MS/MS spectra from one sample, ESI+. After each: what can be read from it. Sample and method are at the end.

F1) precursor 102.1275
(102.128,1.000) C6H16N+ (precursor)
(74.096,0.106) C4H12N+ (loss of C2H4)
(74.060,0.019)
(72.081,0.017) C4H10N+ (loss of C2H6)
(58.065,0.045) C3H8N+ (loss of C3H8)
ID: [M+H]+ of C6H15N, probably Triethylamine, CCN(CC)CC. Class: Organonitrogen compounds. Retention 14.9 min.
Chance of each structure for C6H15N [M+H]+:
- Triethylamine, CCN(CC)CC, p=0.77
- not listed, p=0.23

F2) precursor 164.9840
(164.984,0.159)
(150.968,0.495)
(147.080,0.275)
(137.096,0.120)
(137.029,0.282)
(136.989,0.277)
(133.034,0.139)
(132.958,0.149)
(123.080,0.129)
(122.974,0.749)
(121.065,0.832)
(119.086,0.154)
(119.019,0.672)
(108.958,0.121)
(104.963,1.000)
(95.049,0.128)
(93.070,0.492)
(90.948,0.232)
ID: Likely iron adduct ion: FeC3H9O4+. This scan alone may not settle the call. Retention 15.1 min.

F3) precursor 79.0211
(79.021,1.000) C2H7OS+ (precursor)
(63.998,0.510)
(62.990,0.019)
(62.018,0.042)
(61.011,0.195) C2H5S+ (loss of H2O)
ID: Dimethyl sulfoxide, C[S+](C)[O-]; C2H6OS, [M+H]+. No standard was run. Retention 14.9 min.
Chance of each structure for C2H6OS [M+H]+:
- Dimethyl sulfoxide, C[S+](C)[O-], p=0.90
- not listed, p=0.10

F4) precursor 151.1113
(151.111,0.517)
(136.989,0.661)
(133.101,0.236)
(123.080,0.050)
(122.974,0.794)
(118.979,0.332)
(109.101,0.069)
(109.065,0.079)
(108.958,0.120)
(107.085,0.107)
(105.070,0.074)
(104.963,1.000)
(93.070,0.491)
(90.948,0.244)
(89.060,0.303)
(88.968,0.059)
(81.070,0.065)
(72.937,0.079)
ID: Tentative composition C10H15O+. Much of the strong signal is not assigned to this ion. Retention 14.9 min.

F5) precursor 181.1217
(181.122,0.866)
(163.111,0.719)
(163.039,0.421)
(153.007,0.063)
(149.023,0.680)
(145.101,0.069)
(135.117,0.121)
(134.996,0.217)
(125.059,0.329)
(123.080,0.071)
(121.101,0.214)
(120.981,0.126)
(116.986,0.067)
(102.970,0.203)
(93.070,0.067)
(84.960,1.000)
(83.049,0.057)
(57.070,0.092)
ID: Ion C11H17O2+, likely [M+H]+ of C11H16O2; structure open. Much of the strong signal is not assigned to this ion. Retention 15.1 min.

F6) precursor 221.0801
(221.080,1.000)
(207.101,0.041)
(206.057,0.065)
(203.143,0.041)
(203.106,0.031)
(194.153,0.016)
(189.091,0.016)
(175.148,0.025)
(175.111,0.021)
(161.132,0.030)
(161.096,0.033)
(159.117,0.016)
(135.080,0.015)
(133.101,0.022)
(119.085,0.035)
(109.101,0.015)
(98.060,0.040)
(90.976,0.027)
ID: Tentative composition C12H13O4+. This scan alone may not settle the call. Retention 15.2 min.

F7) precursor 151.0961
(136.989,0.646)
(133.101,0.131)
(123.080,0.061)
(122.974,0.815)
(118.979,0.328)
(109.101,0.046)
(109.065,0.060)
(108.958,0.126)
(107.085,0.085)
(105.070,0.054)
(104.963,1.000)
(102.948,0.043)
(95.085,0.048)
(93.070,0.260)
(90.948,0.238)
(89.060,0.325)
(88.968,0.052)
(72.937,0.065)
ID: Ion C6H15O4+, likely [M+H]+ of C6H14O4; structure open. Much of the strong signal is not assigned to this ion. Retention 15.0 min.

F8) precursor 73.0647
(73.065,0.682) C4H9O+ (precursor)
(58.041,0.027)
(55.054,1.000) C4H7+ (loss of H2O)
(53.039,0.048)
(53.002,0.027)
ID: Ion C4H9O+, likely [M+H]+ of C4H8O; structure open. Class: Organooxygen compounds. Retention 14.9 min.
Chance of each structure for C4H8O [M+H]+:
- Butanone, CCC(C)=O, p=0.47
- 2-methylpropanal, CC(C)C=O, p=0.11
- not listed, p=0.42

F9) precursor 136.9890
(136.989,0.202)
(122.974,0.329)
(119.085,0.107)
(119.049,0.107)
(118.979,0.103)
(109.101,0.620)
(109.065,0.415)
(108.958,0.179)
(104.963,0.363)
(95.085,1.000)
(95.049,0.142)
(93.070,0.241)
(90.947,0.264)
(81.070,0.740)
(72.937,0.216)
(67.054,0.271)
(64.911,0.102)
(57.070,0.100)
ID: Likely iron adduct ion: FeC2H9O3+. This scan alone may not settle the call. Retention 15.1 min.

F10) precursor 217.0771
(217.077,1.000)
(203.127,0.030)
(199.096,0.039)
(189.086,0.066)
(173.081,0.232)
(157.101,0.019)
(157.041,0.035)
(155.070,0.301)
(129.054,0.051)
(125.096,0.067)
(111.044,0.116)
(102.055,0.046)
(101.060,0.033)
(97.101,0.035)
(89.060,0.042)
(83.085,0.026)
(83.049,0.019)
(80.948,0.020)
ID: Tentative composition C13H14OP+. This scan alone may not settle the call. Retention 14.8 min.

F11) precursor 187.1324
(173.117,0.360) C9H17O3+ (loss of CH2)
(159.116,0.118)
(159.080,0.048)
(159.070,0.093)
(155.106,0.124) C9H15O2+ (loss of CH4O)
(145.101,0.085)
(140.940,0.170)
(137.096,0.081) C9H13O+ (loss of CH6O2)
(131.085,0.067)
(122.929,0.062)
(119.085,0.110) C9H11+ (loss of CH8O3)
(109.101,1.000) C8H13+ (loss of C2H6O3)
(95.085,0.092) C7H11+ (loss of C3H8O3)
(88.021,0.112)
(83.085,0.068) C6H11+ (loss of C4H8O3)
(81.070,0.048) C6H9+ (loss of C4H10O3)
(71.049,0.056) C4H7O+ (loss of C6H12O2)
(67.054,0.364) C5H7+ (loss of C5H12O3)
ID: Ion C10H19O3+, likely [M+H]+ of C10H18O3; structure open. Retention 14.9 min.

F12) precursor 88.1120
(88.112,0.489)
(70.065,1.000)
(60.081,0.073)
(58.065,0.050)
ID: Ion formula C5H14N+; adduct and structure open. Retention 15.1 min.

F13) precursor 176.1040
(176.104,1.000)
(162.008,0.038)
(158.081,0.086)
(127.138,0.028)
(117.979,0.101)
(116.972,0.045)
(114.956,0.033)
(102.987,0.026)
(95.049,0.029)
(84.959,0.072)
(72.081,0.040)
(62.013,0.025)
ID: Tentative composition C9H15NNaO+. Another ion of the same compound would help confirm this. Retention 15.0 min.

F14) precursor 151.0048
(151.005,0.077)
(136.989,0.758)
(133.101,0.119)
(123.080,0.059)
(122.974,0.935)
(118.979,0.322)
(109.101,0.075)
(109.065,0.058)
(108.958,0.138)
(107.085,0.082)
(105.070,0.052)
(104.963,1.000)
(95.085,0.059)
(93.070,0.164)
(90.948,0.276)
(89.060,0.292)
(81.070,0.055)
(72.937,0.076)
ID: Likely inorganic or metal-containing ion. Retention 15.1 min.

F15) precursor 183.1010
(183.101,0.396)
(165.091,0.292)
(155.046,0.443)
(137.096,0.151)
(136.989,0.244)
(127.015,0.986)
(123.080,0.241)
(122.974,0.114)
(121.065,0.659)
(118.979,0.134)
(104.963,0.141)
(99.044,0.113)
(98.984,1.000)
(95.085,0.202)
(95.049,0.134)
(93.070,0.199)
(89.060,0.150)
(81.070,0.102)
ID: Ion C10H15O3+, likely [M+H]+ of C10H14O3; structure open. Retention 15.1 min.

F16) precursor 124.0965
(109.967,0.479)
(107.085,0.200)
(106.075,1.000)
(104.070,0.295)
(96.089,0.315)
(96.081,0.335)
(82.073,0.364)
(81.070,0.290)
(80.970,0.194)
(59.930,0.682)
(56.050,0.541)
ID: Tentative composition C4H14NO3+. This scan alone may not settle the call. Retention 15.1 min.

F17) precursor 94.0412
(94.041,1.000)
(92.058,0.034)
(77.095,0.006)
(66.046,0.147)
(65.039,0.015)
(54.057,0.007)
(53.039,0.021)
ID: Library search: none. No formula scored well. Neutral losses: CO to 66.046. Fragments with one fitting formula: 65.039 C5H5+, 53.039 C4H5+. Retention 14.9 min.

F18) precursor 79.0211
(79.021,1.000) C2H7OS+ (precursor)
(63.998,0.527)
(62.990,0.017)
(62.019,0.043)
(61.011,0.181) C2H5S+ (loss of H2O)
ID: Dimethyl sulfoxide, C[S+](C)[O-]; C2H6OS, [M+H]+. No standard was run. Retention 15.1 min.
Chance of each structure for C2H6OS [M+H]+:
- Dimethyl sulfoxide, C[S+](C)[O-], p=0.90
- not listed, p=0.10

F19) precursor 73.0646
(73.065,0.661) C4H9O+ (precursor)
(58.041,0.033)
(55.054,1.000) C4H7+ (loss of H2O)
(53.039,0.034)
(53.002,0.031)
ID: Ion C4H9O+, likely [M+H]+ of C4H8O; structure open. Retention 15.1 min.
Chance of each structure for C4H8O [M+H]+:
- Butanone, CCC(C)=O, p=0.47
- 2-methylpropanal, CC(C)C=O, p=0.11
- not listed, p=0.42

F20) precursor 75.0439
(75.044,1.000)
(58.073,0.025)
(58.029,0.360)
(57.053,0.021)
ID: Ion C3H7O2+, likely [M+H]+ of C3H6O2; structure open. Retention 15.0 min.

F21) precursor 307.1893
(307.189,0.155) C18H27O4+ (precursor)
(289.179,0.070) C18H25O3+ (loss of H2O)
(289.154,0.055)
(272.128,0.045)
(271.168,0.037)
(261.111,0.031)
(209.103,0.043)
(189.127,0.031)
(155.106,0.056) C9H15O2+ (loss of C9H12O2)
(153.091,0.043) C9H13O2+ (loss of C9H14O2)
(151.075,0.164) C9H11O2+ (loss of C9H16O2)
(137.096,0.048) C9H13O+ (loss of C9H14O3)
(137.060,0.142) C8H9O2+ (loss of C10H18O2)
(127.111,0.051) C8H15O+ (loss of C10H12O3)
(119.085,0.037)
(111.080,0.038)
(109.101,1.000) C8H13+ (loss of C10H14O4)
(109.065,0.120) C7H9O+ (loss of C11H18O3)
ID: Ion formula C18H27O4+; adduct and structure open. This scan alone may not settle the call. Retention 15.2 min.

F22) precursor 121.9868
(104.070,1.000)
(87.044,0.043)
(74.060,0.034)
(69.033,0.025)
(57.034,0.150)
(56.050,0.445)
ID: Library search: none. No formula scored well. Retention 14.9 min.

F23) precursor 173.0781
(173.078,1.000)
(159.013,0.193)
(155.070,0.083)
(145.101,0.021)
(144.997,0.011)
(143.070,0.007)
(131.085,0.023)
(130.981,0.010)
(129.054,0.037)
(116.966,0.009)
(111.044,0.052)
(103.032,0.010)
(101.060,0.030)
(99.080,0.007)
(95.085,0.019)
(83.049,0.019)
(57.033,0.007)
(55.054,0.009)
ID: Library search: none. No formula scored well. Fragments with one fitting formula: 101.060 C5H9O2+. Retention 15.1 min.

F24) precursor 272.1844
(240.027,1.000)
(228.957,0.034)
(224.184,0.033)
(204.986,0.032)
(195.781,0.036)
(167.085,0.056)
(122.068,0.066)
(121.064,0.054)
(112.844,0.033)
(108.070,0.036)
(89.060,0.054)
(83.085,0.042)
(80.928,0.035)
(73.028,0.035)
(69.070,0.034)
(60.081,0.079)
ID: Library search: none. No formula scored well. Fragments with one fitting formula: 89.060 C4H9O2+, 60.081 C3H10N+. Retention 15.1 min.

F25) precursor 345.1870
(345.187,1.000) C15H30NaO7+ (precursor)
(327.193,0.017)
(327.158,0.040)
(309.148,0.028)
(299.163,0.028)
(291.137,0.012)
(285.147,0.024)
(281.153,0.090)
(273.166,0.202) C12H26NaO5+ (loss of C3H4O2)
(267.137,0.013)
(255.137,0.020)
(253.121,0.027)
(239.142,0.017)
(237.126,0.017)
(235.111,0.012)
(161.059,0.027) C10H9O2+ (loss of C5H21NaO5)
(147.044,0.052) C9H7O2+ (loss of C6H23NaO5)
(137.059,0.020) C8H9O2+
ID: Ion C15H30NaO7+, likely [M+Na]+ of C15H30O7; structure open. Retention 15.2 min.
Chance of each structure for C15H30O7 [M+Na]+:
- CCCCOCCOCCOCCOCCOCCC(=O)O, p=0.53
- not listed, p=0.47

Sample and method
Acquired on: Q Exactive HF
Method: LC-HRMS Q Exactive HF, positive mode
Extract: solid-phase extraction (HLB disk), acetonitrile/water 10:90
Setting: river, Luxembourg monitoring
Material: river surface water
Data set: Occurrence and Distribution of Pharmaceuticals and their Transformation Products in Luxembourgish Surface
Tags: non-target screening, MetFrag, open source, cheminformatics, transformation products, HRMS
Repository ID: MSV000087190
